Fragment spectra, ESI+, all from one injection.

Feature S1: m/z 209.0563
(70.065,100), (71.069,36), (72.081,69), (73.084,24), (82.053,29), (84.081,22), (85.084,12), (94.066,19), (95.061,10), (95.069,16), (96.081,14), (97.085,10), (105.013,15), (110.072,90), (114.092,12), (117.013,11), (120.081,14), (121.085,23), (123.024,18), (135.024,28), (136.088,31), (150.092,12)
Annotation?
Composition C9H9N2O4+; not identified further. This scan alone may not settle the call. Some main peaks are unassigned, so the spectrum may be mixed. Observed at 1.1 min.

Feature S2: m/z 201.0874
(55.029,7) (C2H3N2+), (60.044,10) (C2H6NO+), (60.056,60), (70.040,5), (70.065,8) (C4H8N+), (71.024,35) (C2H3N2O+), (72.081,100) (C4H10N+), (73.040,15) (C2H5N2O+), (86.035,11), (86.060,22) (C4H8NO+), (86.096,97) (C5H12N+), (87.063,19), (88.050,5), (89.107,10), (97.051,15), (98.035,20), (113.046,5), (114.030,67), (115.061,13), (117.030,8) (C3H5N2O3+ loss of C5H8O), (141.041,7), (156.052,5)
Which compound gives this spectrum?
Best ion formula, uncertain: C8H13N2O4+. Another ion of the same compound would help confirm this. Observed at 1.1 min.

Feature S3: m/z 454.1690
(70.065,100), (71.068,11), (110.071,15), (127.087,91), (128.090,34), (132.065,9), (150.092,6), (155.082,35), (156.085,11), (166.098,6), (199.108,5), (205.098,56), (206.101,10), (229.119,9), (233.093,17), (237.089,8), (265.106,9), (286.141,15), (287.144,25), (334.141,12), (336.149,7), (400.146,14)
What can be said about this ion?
Tentative formulas, best first: C17H24N7O8+ (83% of fragment height). Small ions: 166.098 C8H12N3O+, 155.082 C7H11N2O2+, 150.092 C9H12NO+, 132.065 C5H10NO3+, 127.087 C6H11N2O+, 110.071 C5H8N3+, 70.065 C4H8N+. Observed at 1.1 min.

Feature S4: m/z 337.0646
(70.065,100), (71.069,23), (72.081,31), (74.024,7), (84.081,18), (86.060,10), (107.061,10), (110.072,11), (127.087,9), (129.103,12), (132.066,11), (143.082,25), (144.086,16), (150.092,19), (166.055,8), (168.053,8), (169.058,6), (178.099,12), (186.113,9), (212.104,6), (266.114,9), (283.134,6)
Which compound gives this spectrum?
Small ions: 132.066 C5H10NO3+, 127.087 C6H11N2O+, 110.072 C5H8N3+, 107.061 C6H7N2+, 86.060 C4H8NO+, 84.081 C5H10N+, 74.024 C2H4NO2+, 72.081 C4H10N+, 70.065 C4H8N+. Observed at 1.1 min.

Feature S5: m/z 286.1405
(60.056,16), (69.070,3), (70.065,100) (C4H8N+), (71.069,18), (72.072,3), (72.081,4), (86.060,4) (C4H8NO+), (86.097,39) (C5H12N+), (112.087,4) (C5H10N3+), (115.087,5) (C5H11N2O+), (116.071,13) (C5H10NO2+), (127.087,20) (C6H11N2O+), (128.090,9), (129.092,6), (130.098,4) (C5H12N3O+), (132.066,4), (138.066,4), (156.077,10) (C6H10N3O2+), (156.113,8) (C7H14N3O+), (157.109,2), (158.093,10) (C6H12N3O2+), (175.119,42)
What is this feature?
Best ion formula, uncertain: C12H20N3O5+. Likely class: Carboxylic acids and derivatives. Observed at 1.1 min.
Structure candidates for C12H19N3O5 [M+H]+, most likely first: Glycyl-prolyl-hydroxyproline, NCC(=O)N1CCCC1C(=O)N1CC(O)CC1C(=O)O, p=0.43 | Gly-Pro-Hyp, NCC(=O)N1CCCC1C(=O)N1CCC(O)C1C(=O)O, p=0.04 | not listed, p=0.53

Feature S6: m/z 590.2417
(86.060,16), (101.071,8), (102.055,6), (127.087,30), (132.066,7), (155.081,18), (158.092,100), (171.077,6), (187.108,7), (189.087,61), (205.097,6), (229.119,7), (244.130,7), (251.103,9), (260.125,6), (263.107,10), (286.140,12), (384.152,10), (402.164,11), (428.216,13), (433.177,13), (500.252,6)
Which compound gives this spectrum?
Small ions: 171.077 C7H11N2O3+, 158.092 C6H12N3O2+, 155.081 C7H11N2O2+, 132.066 C5H10NO3+, 127.087 C6H11N2O+, 102.055 C4H8NO2+, 101.071 C4H9N2O+, 86.060 C4H8NO+. Observed at 1.1 min.

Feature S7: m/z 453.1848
(70.065,81) (C4H8N+), (84.081,11) (C5H10N+), (86.096,11) (C5H12N+), (106.050,7) (C3H8NO3+), (110.071,51) (C5H8N3+), (116.070,8) (C5H10NO2+), (119.049,7) (C8H7O+), (123.044,8) (C7H7O2+), (127.086,50) (C6H11N2O+), (129.102,9) (C6H13N2O+), (136.076,36) (C8H10NO+), (147.044,8) (C9H7O2+), (155.081,19) (C7H11N2O2+), (156.077,100) (C6H10N3O2+), (165.055,42) (C9H9O3+), (182.081,48) (C9H12NO3+), (197.103,9) (C8H13N4O2+), (205.097,16) (C11H13N2O2+), (244.130,11) (C10H18N3O4+), (244.166,9) (C11H22N3O3+), (249.099,8) (C11H13N4O3+), (267.109,9)
Which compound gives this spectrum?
Best ion formula, uncertain: C16H29N4O11+. Another ion of the same compound would help confirm this. Observed at 1.1 min.

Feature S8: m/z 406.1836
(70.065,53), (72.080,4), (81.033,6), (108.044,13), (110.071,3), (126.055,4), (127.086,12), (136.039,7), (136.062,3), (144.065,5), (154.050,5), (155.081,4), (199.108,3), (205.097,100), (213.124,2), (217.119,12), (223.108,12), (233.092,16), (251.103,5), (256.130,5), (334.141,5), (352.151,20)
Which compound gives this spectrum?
Tentative formulas, best first: C17H24N7O5+ (100% of fragment height). Mass differences fit 3 H2O to 352.151. Small ions: 154.050 C7H8NO3+, 144.065 C6H10NO3+, 127.086 C6H11N2O+, 108.044 C6H6NO+, 81.033 C5H5O+, 70.065 C4H8N+. Observed at 1.1 min.

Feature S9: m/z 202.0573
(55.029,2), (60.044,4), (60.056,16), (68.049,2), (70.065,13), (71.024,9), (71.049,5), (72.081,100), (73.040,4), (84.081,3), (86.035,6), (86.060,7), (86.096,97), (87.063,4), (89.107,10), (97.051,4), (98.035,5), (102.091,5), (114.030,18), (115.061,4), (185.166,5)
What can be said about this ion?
Small ions: 98.035 C3H4N3O+, 86.060 C4H8NO+, 71.024 C2H3N2O+, 70.065 C4H8N+. Observed at 1.1 min.

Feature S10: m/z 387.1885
(70.065,100) (C4H8N+), (74.060,3), (86.060,2), (127.087,12) (C6H11N2O+), (131.082,3), (132.066,12) (C5H10NO3+), (155.081,4) (C7H11N2O2+), (159.077,3), (175.119,4), (229.119,50) (C10H17N2O4+)
What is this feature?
Best ion formula, uncertain: C16H27N4O7+. Observed at 1.1 min.

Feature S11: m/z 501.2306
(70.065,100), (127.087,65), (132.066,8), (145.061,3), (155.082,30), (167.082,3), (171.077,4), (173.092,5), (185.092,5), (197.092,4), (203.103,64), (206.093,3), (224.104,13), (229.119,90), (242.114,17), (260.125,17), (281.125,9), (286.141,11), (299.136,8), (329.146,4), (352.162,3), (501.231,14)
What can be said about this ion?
Small ions: 173.092 C7H13N2O3+, 155.082 C7H11N2O2+, 132.066 C5H10NO3+, 127.087 C6H11N2O+, 70.065 C4H8N+. Observed at 1.1 min.

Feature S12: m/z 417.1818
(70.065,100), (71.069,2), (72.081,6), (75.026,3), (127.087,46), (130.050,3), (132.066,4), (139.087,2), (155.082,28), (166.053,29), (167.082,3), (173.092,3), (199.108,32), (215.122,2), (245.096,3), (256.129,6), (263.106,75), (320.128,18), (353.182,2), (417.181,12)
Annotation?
Small ions: 155.082 C7H11N2O2+, 127.087 C6H11N2O+, 72.081 C4H10N+, 70.065 C4H8N+. Observed at 1.1 min.

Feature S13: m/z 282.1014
(56.050,41) (C3H6N+), (61.011,34) (C2H5S+), (70.065,21) (C4H8N+), (75.026,18) (C3H7S+), (80.049,8) (C5H6N+), (81.033,34) (C5H5O+), (82.065,64) (C5H8N+), (84.081,100) (C5H10N+), (87.026,10) (C4H7S+), (88.039,8) (C3H6NO2+), (104.053,18) (C4H10NS+), (108.044,12) (C6H6NO+), (110.060,13) (C6H8NO+), (131.058,14), (133.032,54) (C5H9O2S+), (134.060,21) (C8H8NO+), (155.082,11), (170.081,11) (C8H12NO3+), (182.064,16) (C9H12NOS+), (200.074,22) (C9H14NO2S+ loss of CH6O4), (218.085,8) (C9H16NO3S+ loss of CH2O2 + H2O), (246.080,23) (C10H16NO4S+ loss of 2 H2O)
Which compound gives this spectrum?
Ion C10H20NO6S+, likely [M+H]+ of C10H19NO6S; structure open. Likely class: Carboxylic acids and derivatives. Observed at 1.1 min.
Structure candidates for C10H19NO6S [M+H]+, most likely first: CSCCC(NC(=O)C(O)CC(O)CO)C(=O)O (in silico), p=0.13 | not listed, p=0.87

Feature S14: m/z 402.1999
(70.065,100) (C4H8N+), (120.066,3), (127.087,91) (C6H11N2O+), (139.087,2), (141.102,10) (C7H13N2O+), (155.082,46) (C7H11N2O2+), (159.077,13) (C6H11N2O3+), (169.097,7) (C8H13N2O2+), (187.108,3), (198.124,4), (208.108,7) (C10H14N3O2+), (212.103,2), (226.119,16) (C10H16N3O3+), (230.114,5) (C9H16N3O4+), (244.130,7) (C10H18N3O4+), (255.146,3), (283.141,7) (C12H19N4O4+), (384.189,3), (402.198,2) (C16H28N5O7+ precursor)
Annotation?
Ion C16H28N5O7+, likely [M+H]+ of C16H27N5O7; structure open. Likely class: Polypeptides. Observed at 1.1 min.
Structure candidates for C16H27N5O7 [M+H]+, most likely first: CC(NC(=O)C1CCCN1C(=O)CN)C(=O)NCC(=O)NC(C(=O)O)C(C)O (in silico), p=0.15 | not listed, p=0.85

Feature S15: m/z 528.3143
(71.068,10), (72.081,24) (C4H10N+), (84.081,22) (C5H10N+), (127.086,74) (C6H11N2O+), (128.090,13), (129.102,71) (C6H13N2O+), (130.086,9) (C6H12NO2+), (147.113,23) (C6H15N2O2+), (155.081,30) (C7H11N2O2+), (157.097,11) (C7H13N2O2+), (226.155,40) (C11H20N3O2+), (228.134,7) (C10H18N3O3+), (229.118,25) (C10H17N2O4+), (230.122,19), (242.114,7) (C10H16N3O4+), (244.166,100) (C11H22N3O3+), (283.177,8) (C13H23N4O3+), (301.188,82) (C13H25N4O4+), (372.225,40) (C16H30N5O5+), (396.188,9) (C17H26N5O6+), (397.192,29), (528.314,77) (C23H42N7O7+ precursor)
Best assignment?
Ion C23H42N7O7+, likely [M+H]+ of C23H41N7O7; structure open. Likely class: Polypeptides. Observed at 1.2 min.

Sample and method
Organism: Burkholderia
Mass spectrometer: Orbitrap ID-X
Preparation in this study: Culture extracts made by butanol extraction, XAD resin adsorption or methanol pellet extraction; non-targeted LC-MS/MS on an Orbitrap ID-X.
Run details: extract: butanol; medium: 2S4G; method: Orbitrap ID-X LC-MS/MS
Dataset: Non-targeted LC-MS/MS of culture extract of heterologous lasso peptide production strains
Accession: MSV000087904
